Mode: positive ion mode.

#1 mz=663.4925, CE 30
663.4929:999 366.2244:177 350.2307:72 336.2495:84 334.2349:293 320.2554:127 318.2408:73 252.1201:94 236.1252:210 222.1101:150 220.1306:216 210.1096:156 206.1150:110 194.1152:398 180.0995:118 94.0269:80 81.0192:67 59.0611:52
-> Fragments with one fitting formula: 59.0611 C2H7N2+.

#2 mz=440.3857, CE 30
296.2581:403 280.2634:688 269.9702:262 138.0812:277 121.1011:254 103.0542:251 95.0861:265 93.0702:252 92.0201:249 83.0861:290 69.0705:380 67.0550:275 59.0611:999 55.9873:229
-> Fragments with one fitting formula: 103.0542 C8H7+, 95.0861 C7H11+, 93.0702 C7H9+, 83.0861 C6H11+, 69.0705 C5H9+.

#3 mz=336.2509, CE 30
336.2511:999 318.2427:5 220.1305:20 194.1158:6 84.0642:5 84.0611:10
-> Best ion formula, uncertain: C18H35NNaO3+. This scan alone may not settle the call.

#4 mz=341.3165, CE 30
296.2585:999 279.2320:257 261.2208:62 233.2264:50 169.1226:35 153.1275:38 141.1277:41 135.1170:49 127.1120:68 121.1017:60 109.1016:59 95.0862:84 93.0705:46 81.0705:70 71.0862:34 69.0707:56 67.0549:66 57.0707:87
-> Best ion formula, uncertain: C20H41N2O2+. This spectrum alone may not be enough to confirm it.

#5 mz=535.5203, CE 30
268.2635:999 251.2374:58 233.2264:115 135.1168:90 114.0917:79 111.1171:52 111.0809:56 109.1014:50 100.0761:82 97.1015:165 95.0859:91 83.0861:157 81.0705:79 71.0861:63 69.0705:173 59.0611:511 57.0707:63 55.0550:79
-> Possibly a dimer of the ion at 268.2635. Fragments with one fitting formula: 114.0917 C6H12NO+, 111.1171 C8H15+, 111.0809 C7H11O+, 100.0761 C5H10NO+, 97.1015 C7H13+, 95.0859 C7H11+, 83.0861 C6H11+, 81.0705 C6H9+, 71.0861 C5H11+, 69.0705 C5H9+.

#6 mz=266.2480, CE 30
266.2480:972[C17H32NO+ precursor] 249.2217:903[C17H29O+ (NH3 lost)] 249.1855:300 231.2110:963[C17H27+ (H2O + NH3 lost)] 151.1119:373[C10H15O+ (C7H17N lost)] 147.1171:292 135.1170:271[C10H15+ (C7H17NO lost)] 133.1016:336[C10H13+ (C7H19NO lost)] 123.1173:299[C9H15+ (C8H17NO lost)] 109.1017:676[C8H13+ (C9H19NO lost)] 97.1018:312[C7H13+ (C10H19NO lost)] 95.0862:999[C7H11+ (C10H21NO lost)] 83.0863:569[C6H11+ (C11H21NO lost)] 81.0706:970[C6H9+ (C11H23NO lost)] 69.0707:714[C5H9+ (C12H23NO lost)] 67.0550:625[C5H7+ (C12H25NO lost)] 57.0707:277[C4H9+] 55.0550:383[C4H7+]
-> A weak lead: FA 17:1;O amide, C17H33NO2, [M+H-H2O]+.

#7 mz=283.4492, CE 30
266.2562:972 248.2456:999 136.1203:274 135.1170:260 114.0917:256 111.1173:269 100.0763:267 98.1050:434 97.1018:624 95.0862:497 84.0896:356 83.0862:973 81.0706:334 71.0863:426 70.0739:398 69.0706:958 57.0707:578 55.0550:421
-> Fragments with one fitting formula: 83.0862 C6H11+, 81.0706 C6H9+, 71.0863 C5H11+.

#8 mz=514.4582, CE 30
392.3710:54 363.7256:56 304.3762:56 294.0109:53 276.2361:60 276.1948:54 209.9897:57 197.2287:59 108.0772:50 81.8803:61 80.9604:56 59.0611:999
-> Fragments with one fitting formula: 59.0611 C2H7N2+. Candidate ion formulas, none certain: C29H60N3O4+ (score 0.12, explains 34%).

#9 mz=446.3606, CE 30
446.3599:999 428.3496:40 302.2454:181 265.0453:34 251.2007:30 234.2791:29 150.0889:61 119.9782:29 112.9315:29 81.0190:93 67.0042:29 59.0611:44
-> Ion formula C26H49NNaO3+; adduct and structure open. This ion alone may not settle the call.

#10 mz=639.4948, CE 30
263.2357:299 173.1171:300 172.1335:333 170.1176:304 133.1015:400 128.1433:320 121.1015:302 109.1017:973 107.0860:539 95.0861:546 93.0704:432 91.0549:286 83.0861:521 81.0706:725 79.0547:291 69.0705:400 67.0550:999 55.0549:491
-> Fragments with one fitting formula: 172.1335 C9H18NO2+, 133.1015 C10H13+, 121.1015 C9H13+, 109.1017 C8H13+, 107.0860 C8H11+, 95.0861 C7H11+, 93.0704 C7H9+, 91.0549 C7H7+, 83.0861 C6H11+, 81.0706 C6H9+, 79.0547 C6H7+, 69.0705 C5H9+.

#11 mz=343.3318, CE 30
298.2742:239[C18H36NO2+ (C2H7N lost)] 280.2639:999[C18H34NO+ (C2H9NO lost)] 263.2375:381 245.2262:311 231.7686:133 215.0287:163 172.1333:130[C9H18NO2+ (C11H25N lost)] 141.0397:146 136.0567:143 95.0862:180[C7H11+] 69.0705:138[C5H9+]
-> Best ion formula, uncertain: C20H43N2O2+.

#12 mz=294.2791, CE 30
294.2789:999[C19H36NO+ precursor] 277.2522:495 259.2420:312 221.1171:173 209.2037:119 161.1322:110[C12H17+ (C7H19NO lost)] 142.1225:114[C8H16NO+ (C11H20 lost)] 135.1167:185[C10H15+ (C9H21NO lost)] 109.1015:316[C8H13+ (C11H23NO lost)] 97.1015:240[C7H13+ (C12H23NO lost)] 97.0651:104[C6H9O+ (C13H27N lost)] 95.0861:347[C7H11+ (C12H25NO lost)] 83.0861:318[C6H11+] 81.0704:441[C6H9+] 69.0705:288[C5H9+] 67.0548:293[C5H7+] 57.0705:191[C4H9+] 55.0549:129[C4H7+]
-> Ion formula C19H36NO+; adduct and structure open. This scan alone may not settle the call.

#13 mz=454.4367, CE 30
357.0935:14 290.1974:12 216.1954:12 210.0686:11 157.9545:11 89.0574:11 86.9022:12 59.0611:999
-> Fragments with one fitting formula: 59.0611 C2H7N2+. Candidate ion formulas, none certain: C27H56N3O2+ (score 0.18, explains 63%).

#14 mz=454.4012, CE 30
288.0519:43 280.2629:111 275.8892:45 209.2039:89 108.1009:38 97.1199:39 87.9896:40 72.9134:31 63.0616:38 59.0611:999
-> Fragments with one fitting formula: 59.0611 C2H7N2+. Candidate ion formulas, none certain: C26H52N3O3+ (score 0.10, explains 33%).

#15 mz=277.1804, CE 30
277.1792:999[C17H25O3+ precursor] 259.1683:56 235.1691:816[C15H23O2+ (C2H2O lost)] 221.1174:143[C13H17O3+ (C4H8 lost)] 217.1588:198[C15H21O+ (C2H4O2 lost)] 203.1065:51[C13H15O2+ (C4H10O lost)] 183.1170:94[C14H15+ (C3H10O3 lost)] 179.1067:218[C11H15O2+ (C6H10O lost)] 177.0907:77[C11H13O2+ (C6H12O lost)] 173.1320:47 165.0542:54[C9H9O3+ (C8H16 lost)] 161.0963:97[C11H13O+ (C6H12O2 lost)] 159.1171:102[C12H15+ (C5H10O3 lost)] 159.0802:60[C11H11O+ (C6H14O2 lost)] 131.0853:55[C10H11+ (C7H14O3 lost)] 119.0858:46[C9H11+ (C8H14O3 lost)] 93.0703:59[C7H9+ (C10H16O3 lost)] 57.0706:229[C4H9+]
-> Likely formula C17H24O3 ([M+H]+, ion C17H25O3+).
Ranked candidates for C17H24O3 [M+H]+: 3,5-Di-tert-butyl-4-hydroxycinnamic acid, (E)-, CC(C)(C)c1cc(C=CC(=O)O)cc(C(C)(C)C)c1O: 0.06; (2,6-ditert-butyl-4-formylphenyl) acetate, CC(=O)Oc1c(C(C)(C)C)cc(C=O)cc1C(C)(C)C: 0.05; none of these: 0.89

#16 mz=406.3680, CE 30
406.3676:999[C26H48NO2+ precursor] 389.3413:516 291.2681:43 277.2527:72[C19H33O+ (C7H15NO lost)] 170.1175:208[C9H16NO2+] 125.0961:54[C8H13O+] 109.1015:81[C8H13+] 109.0652:43[C7H9O+] 107.0859:97[C8H11+] 97.1015:49[C7H13+] 95.0860:67[C7H11+] 93.0704:56[C7H9+] 83.0860:51[C6H11+] 81.0704:96[C6H9+] 79.0547:59[C6H7+] 67.0548:82[C5H7+] 57.0706:148[C4H9+] 55.0549:67[C4H7+]
-> Best ion formula, uncertain: C26H48NO2+.

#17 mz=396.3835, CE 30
396.3835:599[C25H50NO2+ precursor] 386.4276:13 209.2094:16 158.1539:999[C9H20NO+] 138.9908:11 123.1170:105[C9H15+] 109.1012:13 95.0860:32 85.1017:12 83.0862:58[C6H11+] 81.0705:100[C6H9+] 71.0861:47[C5H11+] 71.0497:21 68.0423:14 67.0548:20 59.0499:16 57.0705:42[C4H9+] 55.0548:22
-> Tentatively N-octyl-5-oxoheptadecanamide, CCCCCCCCCCCCC(=O)CCCC(=O)NCCCCCCCC or a related isomer (C25H49NO2, [M+H]+).

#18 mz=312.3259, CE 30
312.3254:999[C20H42NO+ precursor] 299.8905:7 256.2633:43 144.1383:12[C8H18NO+ (C12H24 lost)] 116.1069:12[C6H14NO+ (C14H28 lost)] 107.8574:8 102.0916:33[C5H12NO+] 88.0762:46[C4H10NO+] 85.1017:16[C6H13+] 78.0802:11 74.0968:7[C4H12N+] 74.0606:7[C3H8NO+] 71.0861:26[C5H11+] 69.0705:9[C5H9+] 57.0705:57[C4H9+]
-> Tentatively N-(4-methylpentyl)tetradecanamide, CCCCCCCCCCCCCC(=O)NCCCC(C)C or a related isomer (C20H41NO, [M+H]+). Class: Fatty Acyls.

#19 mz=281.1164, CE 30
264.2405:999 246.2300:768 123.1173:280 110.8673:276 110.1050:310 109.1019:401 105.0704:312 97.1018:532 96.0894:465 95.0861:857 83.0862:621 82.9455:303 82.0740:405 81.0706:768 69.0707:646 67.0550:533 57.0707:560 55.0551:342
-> Fragments with one fitting formula: 123.1173 C9H15+, 109.1019 C8H13+, 105.0704 C8H9+, 97.1018 C7H13+, 95.0861 C7H11+, 83.0862 C6H11+, 81.0706 C6H9+.

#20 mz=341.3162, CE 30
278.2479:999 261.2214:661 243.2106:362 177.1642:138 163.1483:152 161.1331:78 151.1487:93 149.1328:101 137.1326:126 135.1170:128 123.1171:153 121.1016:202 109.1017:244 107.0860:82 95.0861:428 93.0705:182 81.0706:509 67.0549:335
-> Fragments with one fitting formula: 163.1483 C12H19+, 151.1487 C11H19+, 149.1328 C11H17+, 137.1326 C10H17+, 135.1170 C10H15+, 123.1171 C9H15+, 121.1016 C9H13+, 109.1017 C8H13+, 107.0860 C8H11+, 95.0861 C7H11+, 93.0705 C7H9+, 81.0706 C6H9+, 67.0549 C5H7+.

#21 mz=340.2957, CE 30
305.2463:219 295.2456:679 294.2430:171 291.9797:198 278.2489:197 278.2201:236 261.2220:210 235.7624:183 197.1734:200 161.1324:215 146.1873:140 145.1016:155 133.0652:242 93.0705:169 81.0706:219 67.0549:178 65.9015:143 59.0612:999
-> Fragments with one fitting formula: 93.0705 C7H9+, 81.0706 C6H9+, 67.0549 C5H7+.

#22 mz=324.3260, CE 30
324.3255:999[C21H42NO+ precursor] 307.2989:174 289.2884:121 242.2476:65 121.1012:67[C9H13+] 114.0915:82[C6H12NO+] 111.1169:75[C8H15+] 109.1012:102[C8H13+] 97.1016:175[C7H13+] 95.0859:66[C7H11+] 86.0605:65[C4H8NO+] 83.0861:265[C6H11+] 81.0703:145[C6H9+] 71.0862:124[C5H11+] 69.0705:294[C5H9+] 57.0705:198[C4H9+] 55.0549:146[C4H7+] 55.0376:66
-> Likely the lipid FA 21:1 amide (C21H41NO, [M+H]+).

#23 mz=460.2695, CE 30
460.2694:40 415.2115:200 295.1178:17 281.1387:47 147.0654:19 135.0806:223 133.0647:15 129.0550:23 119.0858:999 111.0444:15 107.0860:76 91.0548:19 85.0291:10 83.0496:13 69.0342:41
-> Candidate ion formulas, none certain: C26H38NO6+ (score 0.84, explains 84%). Assuming C26H38NO6+: fragments: 281.1387 C15H21O5+, 135.0806 C9H11O+, 119.0858 C9H11+, 107.0860 C8H11+, 69.0342 C4H5O+.

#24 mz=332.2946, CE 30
332.2947:999[C22H38NO+ precursor] 315.2680:336 297.2580:85[C22H33+ (H2O + NH3 lost)] 217.1954:89[C16H25+ (C6H13NO lost)] 163.1482:74[C12H19+ (C10H19NO lost)] 135.1169:112[C10H15+ (C12H23NO lost)] 133.1013:119[C10H13+ (C12H25NO lost)] 131.0856:67[C10H11+] 121.1014:198[C9H13+] 119.0859:96[C9H11+] 109.1018:93[C8H13+] 107.0861:92[C8H11+] 105.0704:175[C8H9+] 95.0861:125[C7H11+] 93.0705:129[C7H9+] 81.0706:128[C6H9+] 79.0549:101[C6H7+] 67.0550:117[C5H7+]
-> Ion formula C22H38NO+; adduct and structure open.

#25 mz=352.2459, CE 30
352.2461:71[C18H35NNaO4+ precursor] 306.2408:59[C17H33NNaO2+ (CH2O2 lost)] 210.1100:121[C9H17NNaO3+ (C9H18O lost)] 194.1154:749[C9H17NNaO2+ (C9H18O2 lost)] 192.0996:38 180.0995:260[C8H15NNaO2+ (C10H20O2 lost)] 165.1127:194[C7H17O4+ (C11H18NNa lost)] 164.1049:44[C8H15NNaO+ (C10H20O3 lost)] 150.0891:175[C7H13NNaO+] 136.0735:47[C6H11NNaO+] 124.0372:59[C4H7NNaO2+] 122.0580:43[C5H9NNaO+] 113.0087:64 108.0425:63[C4H7NNaO+] 94.0269:187[C3H5NNaO+] 92.8989:20 81.0192:999[CH5O4+] 59.0611:45
-> Likely formula C18H35NO4 ([M+Na]+, ion C18H35NNaO4+).
Ranked candidates for C18H35NO4 [M+Na]+: CCCCCCCCC1OOC(CCCCCCCC(N)=O)O1 (in silico): 0.19; none of these: 0.81
